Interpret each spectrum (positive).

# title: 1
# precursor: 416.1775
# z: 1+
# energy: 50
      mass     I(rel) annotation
   196.083        100
   165.065         96
   168.088         92
   180.088         36
   166.072         31
   179.080         26
   154.072         22
   222.099         20
   178.072         18
   240.108         16 C8H18NO7+
    80.949         16
   195.075          9
    82.945          9
    85.029          8  C4H5O2+
   127.062          7 C4H7N4O+
   164.921          7
   164.057          6
   382.334          6
    84.081          5  C5H10N+
   121.051          4
   281.104          4
   179.056          4
Annotation: C16H26N5O8+; most likely C16H25N5O8 as [M+H]+. No structure assigned. Observed at 57 s.

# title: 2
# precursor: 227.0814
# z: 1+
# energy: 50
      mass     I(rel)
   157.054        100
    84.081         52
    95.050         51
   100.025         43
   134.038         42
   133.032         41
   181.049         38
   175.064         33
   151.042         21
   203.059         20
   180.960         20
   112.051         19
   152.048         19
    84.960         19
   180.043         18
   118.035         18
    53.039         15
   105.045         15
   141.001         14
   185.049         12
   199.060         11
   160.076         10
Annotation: No annotation. Observed at 54 s.

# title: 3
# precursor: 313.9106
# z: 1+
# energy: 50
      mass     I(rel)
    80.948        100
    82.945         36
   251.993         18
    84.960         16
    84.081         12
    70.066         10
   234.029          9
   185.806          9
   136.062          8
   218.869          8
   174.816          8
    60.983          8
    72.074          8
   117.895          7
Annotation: Likely inorganic or metal-containing ion. Observed at 57 s.

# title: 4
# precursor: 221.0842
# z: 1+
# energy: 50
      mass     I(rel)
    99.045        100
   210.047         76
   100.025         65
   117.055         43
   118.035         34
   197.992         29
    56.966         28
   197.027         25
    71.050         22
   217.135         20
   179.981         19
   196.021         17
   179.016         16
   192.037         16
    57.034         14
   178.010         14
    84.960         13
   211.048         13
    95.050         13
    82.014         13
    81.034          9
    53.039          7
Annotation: Ion formula probably C9H17O4S+. The call may need more than this one scan. Much of the strong signal is not assigned to this ion. Observed at 54 s.

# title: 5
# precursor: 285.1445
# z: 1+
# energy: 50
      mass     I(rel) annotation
   197.092        100 C9H13N2O3+ (C4H8O2 lost)
   239.103         68 C11H15N2O4+ (C2H6O lost)
   224.115         60 C11H16N2O3+•
   225.123         50 C11H17N2O3+ (piece *N=C1CC(O)(CO)CC(NC=CC)=C1OC)
   252.110         37 C12H16N2O4+•
   270.121         20 C12H18N2O5+•
   239.139         20 C12H19N2O3+ (CH2O2 lost)
   285.144         19 precursor
   195.113         16 C10H15N2O2+ (C3H6O3 lost)
   138.055         14 C7H8NO2+
   253.118         12 C12H17N2O4+ (CH4O lost)
   226.131         11 C11H18N2O3+•
   193.097          9 C10H13N2O2+ (C3H8O3 lost)
    56.050          9   C3H6N+
   164.921          7
   178.086          5 C10H12NO2+
   189.102          5 C11H13N2O+ (C2H8O4 lost)
   177.102          5 C10H13N2O+
   223.108          4 C11H15N2O3+ (C2H6O2 lost)
   207.113          4 C11H15N2O2+ (C2H6O3 lost)
   138.091          4
   188.094          4
Annotation: [M+H]+ of C13H20N2O5, probably Palythene, CC=CNC1=C(OC)C(=NCC(=O)O)CC(O)(CO)C1. Likely class: Carboxylic acids and derivatives. Observed at 55 s.
Ranked candidates for C13H20N2O5 [M+H]+: 74% Palythene, CC=CNC1=C(OC)C(=NCC(=O)O)CC(O)(CO)C1; 26% other

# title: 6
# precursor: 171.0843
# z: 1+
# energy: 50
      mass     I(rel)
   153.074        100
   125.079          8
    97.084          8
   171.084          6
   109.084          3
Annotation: Neutral losses: H2O to 153.074. Formula candidates: C9H15OS+ (53% of fragment height). Observed at 52 s.

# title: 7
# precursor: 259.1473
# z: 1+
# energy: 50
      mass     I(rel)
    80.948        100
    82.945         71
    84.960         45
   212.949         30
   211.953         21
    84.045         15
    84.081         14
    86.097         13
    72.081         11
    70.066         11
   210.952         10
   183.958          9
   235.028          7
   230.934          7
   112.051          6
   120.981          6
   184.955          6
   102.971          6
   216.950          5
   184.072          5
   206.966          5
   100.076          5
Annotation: Not annotated. Observed at 57 s.

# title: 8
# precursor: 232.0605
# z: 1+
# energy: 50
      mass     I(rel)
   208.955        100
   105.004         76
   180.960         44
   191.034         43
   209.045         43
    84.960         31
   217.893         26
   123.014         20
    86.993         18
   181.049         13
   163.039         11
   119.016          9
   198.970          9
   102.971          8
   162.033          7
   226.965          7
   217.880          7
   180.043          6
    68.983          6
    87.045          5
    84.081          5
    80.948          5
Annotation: Unknown. Observed at 55 s.

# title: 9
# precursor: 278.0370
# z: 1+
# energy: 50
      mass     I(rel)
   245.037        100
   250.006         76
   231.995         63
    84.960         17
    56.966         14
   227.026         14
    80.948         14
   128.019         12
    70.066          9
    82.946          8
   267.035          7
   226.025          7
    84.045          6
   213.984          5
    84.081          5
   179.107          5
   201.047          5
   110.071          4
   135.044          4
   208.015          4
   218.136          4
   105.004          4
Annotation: Neutral losses: C2H4 to 250.006, C2H6O to 231.995. Observed at 56 s.

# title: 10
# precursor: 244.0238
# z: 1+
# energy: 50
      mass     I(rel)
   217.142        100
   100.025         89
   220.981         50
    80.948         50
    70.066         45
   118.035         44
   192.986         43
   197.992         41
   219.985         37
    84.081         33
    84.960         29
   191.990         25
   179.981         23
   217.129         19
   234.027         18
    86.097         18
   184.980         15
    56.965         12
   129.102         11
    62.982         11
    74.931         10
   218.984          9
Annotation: Not annotated. Observed at 56 s.

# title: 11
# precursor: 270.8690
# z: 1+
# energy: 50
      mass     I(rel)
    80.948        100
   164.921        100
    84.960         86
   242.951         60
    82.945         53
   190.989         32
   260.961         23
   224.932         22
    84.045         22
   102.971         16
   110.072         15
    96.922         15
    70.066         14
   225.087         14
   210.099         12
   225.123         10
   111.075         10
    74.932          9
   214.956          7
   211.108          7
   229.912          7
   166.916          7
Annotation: Likely inorganic or metal-containing ion. The spectrum may be mixed. Observed at 52 s.

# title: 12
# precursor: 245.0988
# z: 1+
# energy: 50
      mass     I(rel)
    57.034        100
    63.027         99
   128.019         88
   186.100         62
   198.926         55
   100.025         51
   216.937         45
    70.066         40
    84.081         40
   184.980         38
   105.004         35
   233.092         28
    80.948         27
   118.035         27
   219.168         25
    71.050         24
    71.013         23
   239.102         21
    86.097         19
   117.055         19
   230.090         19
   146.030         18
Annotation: No annotation. Observed at 54 s.

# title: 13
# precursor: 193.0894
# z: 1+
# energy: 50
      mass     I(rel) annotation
    71.050        100   C4H7O+
   131.070         93 C6H11O3+ (C2H6S lost)
    57.034         79   C3H5O+
   103.039         52 C4H7O3+ (C4H10S lost)
    61.029         46  C2H5O2+
    71.013         29  C3H3O2+
    99.044         17 C5H7O2+ (C3H10OS lost)
   113.060         16 C6H9O2+ (C2H8OS lost)
    59.050         10   C3H7O+
    81.034          5   C5H5O+
   117.055          4 C5H9O3+ (C3H8S lost)
    89.060          3
    80.948          3
   101.060          2
Annotation: C8H17O3S+; most likely C8H17O3S as [M]+. No structure assigned. Observed at 52 s.
Ranked candidates for C8H17O3S [M]+: 19% COC(=O)CC(O)CC[S+](C)C (in silico); 81% other

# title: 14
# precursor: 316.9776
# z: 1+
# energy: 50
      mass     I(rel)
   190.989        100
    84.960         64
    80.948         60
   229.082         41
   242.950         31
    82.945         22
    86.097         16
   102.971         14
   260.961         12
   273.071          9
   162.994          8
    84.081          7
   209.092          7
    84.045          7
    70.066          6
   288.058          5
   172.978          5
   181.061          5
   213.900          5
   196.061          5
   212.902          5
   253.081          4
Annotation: Unassigned. Observed at 57 s.

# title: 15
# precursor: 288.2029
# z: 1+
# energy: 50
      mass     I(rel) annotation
    70.066        100   C4H8N+
   175.119         20 C6H15N4O2+
   154.086         19 C8H12NO2+
    60.056         16
   112.087         15 C5H10N3+
    86.097         13  C5H12N+
   197.129         11 C10H17N2O2+ (C2H9N3O lost)
   258.928         11
   199.097         10
   161.129          9 C7H17N2O2+
   276.939          8
   241.108          7
   230.934          7
   118.087          6 C5H12NO2+
   116.071          6 C5H10NO2+
   254.116          5
    84.960          5
   226.121          5
   158.093          5 C6H12N3O2+
   227.130          5
   248.944          4
    98.061          4
Annotation: C12H26N5O3+; most likely C12H25N5O3 as [M+H]+. No structure assigned. Likely class: Carboxylic acids and derivatives. Observed at 56 s.

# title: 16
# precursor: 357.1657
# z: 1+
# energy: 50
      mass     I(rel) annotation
   254.162        100
   239.139         86 C12H19N2O3+
   357.165         57 precursor
   211.108         54 C10H15N2O3+
   156.102         51 C8H14NO2+
   225.136         44
   223.144         37
   130.086         34 C6H12NO2+
    80.948         31
   139.099         22
    96.081         21  C6H10N+
   113.084         18
   198.112         18 C10H16NO3+
   253.154         18 C13H21N2O3+
    70.066         18   C4H8N+
   164.107         14 C10H14NO+
   122.097         13  C8H12N+
   211.120         12 C11H17NO3+•
    83.074         12
   152.107         12 C9H14NO+
   222.112         11 C12H16NO3+
   226.131         11 C11H18N2O3+•
Annotation: Ion formula probably C16H25N2O7+. Observed at 56 s.

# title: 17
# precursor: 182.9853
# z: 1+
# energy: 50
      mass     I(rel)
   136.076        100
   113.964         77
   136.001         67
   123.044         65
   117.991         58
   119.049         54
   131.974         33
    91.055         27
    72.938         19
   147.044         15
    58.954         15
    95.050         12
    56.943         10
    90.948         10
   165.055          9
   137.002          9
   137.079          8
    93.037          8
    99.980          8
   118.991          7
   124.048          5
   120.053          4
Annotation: Unknown. Observed at 57 s.

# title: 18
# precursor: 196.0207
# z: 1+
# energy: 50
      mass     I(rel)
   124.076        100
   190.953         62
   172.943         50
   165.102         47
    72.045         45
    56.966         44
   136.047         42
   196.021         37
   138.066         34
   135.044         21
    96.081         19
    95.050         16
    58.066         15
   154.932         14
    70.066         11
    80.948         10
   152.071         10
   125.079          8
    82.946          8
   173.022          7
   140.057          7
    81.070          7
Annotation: Not annotated. The spectrum may be mixed. Observed at 55 s.

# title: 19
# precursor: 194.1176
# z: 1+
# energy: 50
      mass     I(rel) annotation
   135.044        100 C8H7O2+ (C3H9N lost)
   194.118         24 precursor
    58.066         24   C3H8N+
   107.049          8 C7H7O+ (C4H9NO lost)
   136.062          5
    71.050          3
    57.034          3
    70.066          3
   131.070          2
Annotation: [M]+ of C11H16NO2; best candidate, uncertain: (4-carboxyphenyl)methyl-trimethylazanium, C[N+](C)(C)Cc1ccc(C(=O)O)cc1. Observed at 57 s.
Ranked candidates for C11H16NO2 [M]+: 56% (4-carboxyphenyl)methyl-trimethylazanium, C[N+](C)(C)Cc1ccc(C(=O)O)cc1; 6% (3-carboxyphenyl)methyl-trimethylazanium, C[N+](C)(C)Cc1cccc(C(=O)O)c1; 38% other

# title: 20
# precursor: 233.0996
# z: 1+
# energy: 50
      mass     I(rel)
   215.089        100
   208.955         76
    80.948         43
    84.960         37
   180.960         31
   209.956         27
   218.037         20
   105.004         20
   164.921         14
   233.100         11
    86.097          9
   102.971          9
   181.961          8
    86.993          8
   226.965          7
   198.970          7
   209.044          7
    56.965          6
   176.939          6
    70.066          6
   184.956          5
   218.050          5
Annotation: Neutral losses: H2O to 215.089. Observed at 56 s.

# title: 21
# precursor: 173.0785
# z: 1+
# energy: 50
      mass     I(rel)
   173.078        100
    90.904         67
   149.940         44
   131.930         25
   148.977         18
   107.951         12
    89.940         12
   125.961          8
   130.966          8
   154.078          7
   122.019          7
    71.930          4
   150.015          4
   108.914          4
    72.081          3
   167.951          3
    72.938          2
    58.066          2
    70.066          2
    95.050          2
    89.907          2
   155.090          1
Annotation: Likely inorganic or metal-containing ion. Observed at 55 s.

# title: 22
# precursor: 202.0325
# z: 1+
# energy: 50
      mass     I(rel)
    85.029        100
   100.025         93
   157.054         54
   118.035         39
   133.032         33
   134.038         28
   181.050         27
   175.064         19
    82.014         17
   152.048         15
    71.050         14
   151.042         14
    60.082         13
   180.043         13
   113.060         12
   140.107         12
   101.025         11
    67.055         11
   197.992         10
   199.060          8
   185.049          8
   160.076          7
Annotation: Unassigned. The spectrum may be mixed. Observed at 54 s.

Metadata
Acquired on: Thermo Q Exactive HF hybrid Orbitrap
This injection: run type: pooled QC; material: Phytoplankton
Project: Kīlauea lava fuels phytoplankton bloom in the North Pacific Ocean - study of particulate metabolites
Accession: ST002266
